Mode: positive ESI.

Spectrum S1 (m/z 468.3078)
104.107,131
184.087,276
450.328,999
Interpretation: Tentative composition C22H47NO7P+. Some main peaks are unassigned, so the spectrum may be mixed. Retention time: 374 s.

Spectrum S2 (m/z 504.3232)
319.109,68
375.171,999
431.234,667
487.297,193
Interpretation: Tentative composition C29H47NO4P+. (p = 0.59). Retention time: 370 s.
Fragment ions: m/z 319.109 C17H20O4P+; m/z 375.171 C21H28O4P+; m/z 431.234 C25H36O4P+ (C4H11N lost); m/z 487.297 C29H44O4P+ (NH3 lost)
Chance of each structure for C29H43O4P [M+NH4]+: CC(C)(C)c1cc2c(c(C(C)(C)C)c1)OP(=O)(O)Oc1c(cc(C(C)(C)C)cc1C(C)(C)C)C2, p=0.47; none of these, p=0.53

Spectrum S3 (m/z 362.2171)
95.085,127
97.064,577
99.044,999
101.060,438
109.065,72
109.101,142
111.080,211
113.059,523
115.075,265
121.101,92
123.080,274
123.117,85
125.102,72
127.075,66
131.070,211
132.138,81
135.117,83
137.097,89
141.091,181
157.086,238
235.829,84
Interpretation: C17H32NO7+; most likely C17H28O7 as [M+NH4]+. No structure assigned. (p = 0.80). Retention time: 375 s.
Fragment ions: m/z 95.085 C7H11+; m/z 97.064 C6H9O+; m/z 99.044 C5H7O2+; m/z 101.060 C5H9O2+; m/z 109.065 C7H9O+; m/z 109.101 C8H13+; m/z 111.080 C7H11O+; m/z 113.059 C6H9O2+; m/z 115.075 C6H11O2+; m/z 121.101 C9H13+; m/z 123.080 C8H11O+; m/z 123.117 C9H15+; m/z 127.075 C7H11O2+; m/z 131.070 C6H11O3+; m/z 135.117 C10H15+; m/z 137.097 C9H13O+; m/z 141.091 C8H13O2+; m/z 157.086 C8H13O3+

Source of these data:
Sample origin: Homo sapiens
MS platform: LTQ Velos ETD
Method: LC-MS/MS lipidomics, positive mode
Material: blood plasma
Study: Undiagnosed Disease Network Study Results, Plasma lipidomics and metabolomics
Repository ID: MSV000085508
